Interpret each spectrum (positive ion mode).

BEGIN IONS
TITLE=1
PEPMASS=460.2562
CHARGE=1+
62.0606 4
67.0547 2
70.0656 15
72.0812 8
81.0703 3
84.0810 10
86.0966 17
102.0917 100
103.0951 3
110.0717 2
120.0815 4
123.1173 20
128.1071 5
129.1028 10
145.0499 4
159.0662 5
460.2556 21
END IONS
Low-mass fragments fit 129.1028 C6H13N2O+, 128.1071 C7H14NO+, 123.1173 C9H15+, 102.0917 C5H12NO+, 86.0966 C5H12N+, 84.0810 C5H10N+, 72.0812 C4H10N+, 70.0656 C4H8N+. Often a marker: 86.0966 (leucine or isoleucine immonium); isomers are possible. Formula candidates: C23H34N5O5+ (87% of fragment height). Observed at 2.5 min.

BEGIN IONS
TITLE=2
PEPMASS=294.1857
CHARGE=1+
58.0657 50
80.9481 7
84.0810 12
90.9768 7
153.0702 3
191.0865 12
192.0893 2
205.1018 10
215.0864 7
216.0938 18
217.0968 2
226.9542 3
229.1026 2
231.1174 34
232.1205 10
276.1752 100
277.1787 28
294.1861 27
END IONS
Likely E-10-Hydroxyamitriptyline, CN(C)CCC=C1c2ccccc2CC(O)c2ccccc21 (C20H23NO, [M+H]+). Likely class: Dibenzocycloheptenes. Observed at 2.7 min.
Peak formulas, by exact mass: 294.1861 C20H24NO+ precursor; 276.1752 C20H22N+ (loss of H2O); 231.1174 C18H15+ (loss of C2H9NO); 216.0938 C17H12+•; 205.1018 C16H13+ (loss of C4H11NO); 191.0865 C15H11+; 84.0810 C5H10N+; 58.0657 C3H8N+ dimethyliminium
Ranked candidates for C20H23NO [M+H]+: 72% E-10-Hydroxyamitriptyline, CN(C)CCC=C1c2ccccc2CC(O)c2ccccc21; 5% CN(C)CCCC1(O)c2ccccc2C=Cc2ccccc21; 23% other

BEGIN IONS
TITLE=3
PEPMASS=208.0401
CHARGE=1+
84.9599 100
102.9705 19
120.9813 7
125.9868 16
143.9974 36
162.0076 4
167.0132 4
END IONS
Reads as calcium adduct ion (CaC7H10N3O2+). Observed at 2.5 min.

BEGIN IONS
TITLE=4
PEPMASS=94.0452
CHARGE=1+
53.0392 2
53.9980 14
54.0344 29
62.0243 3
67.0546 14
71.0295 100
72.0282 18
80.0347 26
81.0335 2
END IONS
No confident match or formula. Observed at 2.8 min.

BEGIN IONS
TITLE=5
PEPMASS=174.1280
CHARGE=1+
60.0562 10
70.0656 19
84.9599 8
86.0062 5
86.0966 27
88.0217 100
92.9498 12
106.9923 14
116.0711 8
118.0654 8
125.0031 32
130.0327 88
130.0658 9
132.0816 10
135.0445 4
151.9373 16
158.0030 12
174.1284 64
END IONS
Best ion formula, uncertain: C12H16N+. This spectrum alone may not be enough to confirm it. Much of the strong signal is not assigned to this ion. Observed at 2.6 min.

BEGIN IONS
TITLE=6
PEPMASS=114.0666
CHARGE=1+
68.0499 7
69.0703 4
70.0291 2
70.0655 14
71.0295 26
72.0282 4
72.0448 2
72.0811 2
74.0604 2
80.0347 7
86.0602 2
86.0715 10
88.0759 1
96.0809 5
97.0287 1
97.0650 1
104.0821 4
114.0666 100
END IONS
Best ion formula, uncertain: C4H8N3O+. This spectrum alone may not be enough to confirm it. Observed at 2.4 min.

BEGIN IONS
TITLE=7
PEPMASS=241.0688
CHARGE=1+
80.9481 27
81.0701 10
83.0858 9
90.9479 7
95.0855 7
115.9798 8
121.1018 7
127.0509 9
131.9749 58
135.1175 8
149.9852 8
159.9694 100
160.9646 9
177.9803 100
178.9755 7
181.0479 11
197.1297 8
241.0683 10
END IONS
Composition C9H14NaO6+; not identified further. Much of the strong signal is not assigned to this ion. Observed at 2.5 min.

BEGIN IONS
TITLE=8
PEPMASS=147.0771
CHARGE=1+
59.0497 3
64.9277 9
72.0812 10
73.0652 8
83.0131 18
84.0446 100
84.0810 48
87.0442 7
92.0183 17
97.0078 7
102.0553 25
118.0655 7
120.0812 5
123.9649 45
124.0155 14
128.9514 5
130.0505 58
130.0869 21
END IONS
Likely Glutamine, NC(=O)CCC(N)C(=O)O (C5H10N2O3, [M+H]+). Likely class: Carboxylic acids and derivatives. Observed at 2.6 min.
Peak formulas, by exact mass: 130.0505 C5H8NO3+ (loss of NH3); 102.0553 C4H8NO2+ (loss of CH3NO); 87.0442 C4H7O2+ (loss of CH4N2O); 84.0446 C4H6NO+ (loss of CH5NO2); 83.0131 C4H3O2+ (loss of CH8N2O); 73.0652 C4H9O+ (loss of CH2N2O2); 72.0812 C4H10N+ (loss of CHNO3)
Ranked candidates for C5H10N2O3 [M+H]+: 89% Glutamine, NC(=O)CCC(N)C(=O)O; 11% other

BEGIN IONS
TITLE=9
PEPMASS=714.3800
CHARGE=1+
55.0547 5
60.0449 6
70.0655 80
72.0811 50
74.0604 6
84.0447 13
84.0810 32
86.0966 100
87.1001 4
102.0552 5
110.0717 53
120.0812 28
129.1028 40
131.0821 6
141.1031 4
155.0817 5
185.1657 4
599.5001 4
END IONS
Low-mass fragments fit 131.0821 C5H11N2O2+, 129.1028 C6H13N2O+, 120.0812 C8H10N+, 110.0717 C5H8N3+, 86.0966 C5H12N+, 84.0810 C5H10N+, 84.0447 C4H6NO+, 74.0604 C3H8NO+, 72.0811 C4H10N+, 70.0655 C4H8N+, 60.0449 C2H6NO+. Often a marker: 120.0812 (phenylalanine immonium), 110.0717 (histidine immonium), 86.0966 (leucine or isoleucine immonium); isomers are possible. Observed at 2.8 min.

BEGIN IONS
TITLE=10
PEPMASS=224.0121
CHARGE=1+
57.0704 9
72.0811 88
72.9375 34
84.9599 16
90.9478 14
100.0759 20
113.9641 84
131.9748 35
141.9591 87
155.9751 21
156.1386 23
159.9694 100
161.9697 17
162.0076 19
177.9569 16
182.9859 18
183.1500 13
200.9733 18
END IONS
Reads as inorganic or metal-containing ion. Observed at 2.8 min.

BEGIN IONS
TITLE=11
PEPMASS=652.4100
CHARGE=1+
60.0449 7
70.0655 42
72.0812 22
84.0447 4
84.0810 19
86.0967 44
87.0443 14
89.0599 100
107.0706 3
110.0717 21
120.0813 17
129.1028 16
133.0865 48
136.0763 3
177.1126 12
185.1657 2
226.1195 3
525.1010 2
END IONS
Best ion formula, uncertain: C28H62NO15+. This spectrum alone may not be enough to confirm it. Observed at 2.5 min.
Peak formulas, by exact mass: 177.1126 C8H17O4+; 133.0865 C6H13O3+; 89.0599 C4H9O2+; 87.0443 C4H7O2+

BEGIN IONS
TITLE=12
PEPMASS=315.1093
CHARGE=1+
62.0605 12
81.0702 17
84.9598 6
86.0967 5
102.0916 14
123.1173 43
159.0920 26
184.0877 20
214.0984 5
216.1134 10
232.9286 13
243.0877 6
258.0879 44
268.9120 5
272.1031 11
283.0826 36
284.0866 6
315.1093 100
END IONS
Ion C15H15N4O4+, likely [M+H]+ of C15H14N4O4; structure open. Observed at 2.6 min.
Peak formulas, by exact mass: 315.1093 C15H15N4O4+ precursor; 283.0826 C14H11N4O3+ (loss of CH4O); 272.1031 C14H14N3O3+ (loss of HNCO); 258.0879 C13H12N3O3+ (loss of C2H3NO); 243.0877 C12H11N4O2+ (loss of C3H4O2); 216.1134 C12H14N3O+ (loss of C3HNO3); 214.0984 C12H12N3O+; 184.0877 C11H10N3+; 159.0920 C10H11N2+; 81.0702 C6H9+; 62.0605 C2H8NO+

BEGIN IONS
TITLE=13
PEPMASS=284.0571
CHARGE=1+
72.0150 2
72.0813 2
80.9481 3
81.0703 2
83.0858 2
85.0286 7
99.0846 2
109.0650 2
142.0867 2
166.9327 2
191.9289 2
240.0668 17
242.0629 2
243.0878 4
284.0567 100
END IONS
Precursor loses CO2 to 240.0668. Low-mass fragments fit 109.0650 C7H9O+, 85.0286 C4H5O2+, 83.0858 C6H11+, 81.0703 C6H9+, 72.0813 C4H10N+. Formula candidates: C10H13F3NO3S+ (56% of fragment height). Observed at 2.7 min.

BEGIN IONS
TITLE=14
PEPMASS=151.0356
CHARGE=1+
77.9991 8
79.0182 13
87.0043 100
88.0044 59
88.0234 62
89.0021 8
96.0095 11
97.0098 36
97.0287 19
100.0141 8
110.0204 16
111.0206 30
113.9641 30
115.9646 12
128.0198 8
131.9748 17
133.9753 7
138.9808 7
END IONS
Low-mass fragments fit 97.0287 C5H5O2+. Observed at 2.7 min.

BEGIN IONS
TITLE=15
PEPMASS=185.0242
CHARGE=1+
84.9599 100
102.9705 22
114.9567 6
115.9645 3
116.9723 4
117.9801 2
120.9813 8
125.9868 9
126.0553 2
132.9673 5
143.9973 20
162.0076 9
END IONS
Reads as calcium adduct ion (CaC5H9N2O3+). Observed at 2.6 min.

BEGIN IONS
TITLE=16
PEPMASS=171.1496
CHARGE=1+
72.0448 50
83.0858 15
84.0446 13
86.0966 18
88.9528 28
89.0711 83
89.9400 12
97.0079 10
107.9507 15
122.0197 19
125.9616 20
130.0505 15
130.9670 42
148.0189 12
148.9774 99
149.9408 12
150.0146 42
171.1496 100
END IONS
Composition C9H19N2O+; not identified further. Much of the strong signal is not assigned to this ion. Observed at 2.8 min.

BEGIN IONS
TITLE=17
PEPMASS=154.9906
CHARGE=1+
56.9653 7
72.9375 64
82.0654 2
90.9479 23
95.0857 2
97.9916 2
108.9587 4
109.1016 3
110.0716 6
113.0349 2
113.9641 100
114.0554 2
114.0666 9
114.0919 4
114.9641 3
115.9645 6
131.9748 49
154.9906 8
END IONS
Reads as inorganic or metal-containing ion. Observed at 2.6 min.

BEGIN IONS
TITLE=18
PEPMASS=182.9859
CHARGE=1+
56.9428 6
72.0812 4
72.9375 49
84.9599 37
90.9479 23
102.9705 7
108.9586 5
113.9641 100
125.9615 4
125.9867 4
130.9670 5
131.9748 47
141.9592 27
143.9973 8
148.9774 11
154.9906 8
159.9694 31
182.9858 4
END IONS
Reads as inorganic or metal-containing ion. Observed at 2.5 min.

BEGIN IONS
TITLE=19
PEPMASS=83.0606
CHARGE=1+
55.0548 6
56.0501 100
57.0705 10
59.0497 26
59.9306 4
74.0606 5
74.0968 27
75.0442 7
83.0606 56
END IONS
Tentatively Fomepizole, Cc1cn[nH]c1 (C4H6N2, [M+H]+). Likely class: Azoles. Observed at 2.5 min.
Peak formulas, by exact mass: 83.0606 C4H7N2+ precursor; 56.0501 C3H6N+ (loss of HCN)
Ranked candidates for C4H6N2 [M+H]+: 62% Fomepizole, Cc1cn[nH]c1; 6% 4-methylimidazole, Cc1cnc[nH]1; 32% other

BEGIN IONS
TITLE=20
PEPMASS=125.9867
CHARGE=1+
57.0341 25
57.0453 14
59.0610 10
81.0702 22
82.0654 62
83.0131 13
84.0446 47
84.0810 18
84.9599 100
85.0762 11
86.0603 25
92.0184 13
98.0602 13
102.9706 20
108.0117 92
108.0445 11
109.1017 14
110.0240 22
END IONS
No confident match or formula. Observed at 2.5 min.

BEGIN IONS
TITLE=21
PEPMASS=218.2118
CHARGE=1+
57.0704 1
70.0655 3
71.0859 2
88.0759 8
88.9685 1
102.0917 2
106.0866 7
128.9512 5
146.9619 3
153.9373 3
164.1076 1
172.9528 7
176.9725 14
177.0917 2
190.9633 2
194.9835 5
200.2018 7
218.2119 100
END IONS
Composition C12H28NO2+; not identified further. Observed at 2.8 min.

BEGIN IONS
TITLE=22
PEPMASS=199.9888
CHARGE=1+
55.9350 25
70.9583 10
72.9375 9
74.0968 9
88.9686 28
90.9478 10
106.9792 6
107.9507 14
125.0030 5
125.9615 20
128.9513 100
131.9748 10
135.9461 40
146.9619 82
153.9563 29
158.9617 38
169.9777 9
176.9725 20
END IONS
Reads as inorganic or metal-containing ion. Observed at 2.5 min.

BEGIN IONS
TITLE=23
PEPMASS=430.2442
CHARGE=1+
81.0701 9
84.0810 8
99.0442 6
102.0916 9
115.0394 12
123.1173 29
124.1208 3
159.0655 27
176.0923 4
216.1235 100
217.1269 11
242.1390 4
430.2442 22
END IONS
Likely COC(=O)CCC(=O)OCCN1C(C)(C)CC(OC(=O)CCC(=O)OC)CC1(C)C (C21H35NO8, [M+H]+). Observed at 2.5 min.
Peak formulas, by exact mass: 430.2442 C21H36NO8+ precursor; 242.1390 C12H20NO4+; 216.1235 C10H18NO4+; 159.0655 C7H11O4+ from *CCOC(=O)CCC(=O)OC; 123.1173 C9H15+; 115.0394 C5H7O3+ from *C(=O)CCC(=O)OC; 102.0916 C5H12NO+; 99.0442 C5H7O2+; 84.0810 C5H10N+ tetrahydropyridinium (piperidine type); 81.0701 C6H9+
Ranked candidates for C21H35NO8 [M+H]+: 78% COC(=O)CCC(=O)OCCN1C(C)(C)CC(OC(=O)CCC(=O)OC)CC1(C)C; 22% other

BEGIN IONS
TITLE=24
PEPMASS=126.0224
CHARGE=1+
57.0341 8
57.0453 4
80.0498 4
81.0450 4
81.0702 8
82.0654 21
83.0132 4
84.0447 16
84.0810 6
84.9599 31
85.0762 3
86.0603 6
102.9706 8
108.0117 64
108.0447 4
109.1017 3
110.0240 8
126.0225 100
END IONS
[M+H]+ of C2H7NO3S: Taurine, NCCS(=O)(=O)O. Observed at 2.5 min.

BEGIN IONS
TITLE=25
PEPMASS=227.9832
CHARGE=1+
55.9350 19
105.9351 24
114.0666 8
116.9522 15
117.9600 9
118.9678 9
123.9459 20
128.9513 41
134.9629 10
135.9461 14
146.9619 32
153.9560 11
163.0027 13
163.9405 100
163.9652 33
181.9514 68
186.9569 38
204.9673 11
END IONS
Reads as inorganic or metal-containing ion. Observed at 2.4 min.

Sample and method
Source: Mus musculus
Mass spectrometer: Q Exactive
Study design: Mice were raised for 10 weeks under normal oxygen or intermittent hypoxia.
Material: pulmonary artery
Study: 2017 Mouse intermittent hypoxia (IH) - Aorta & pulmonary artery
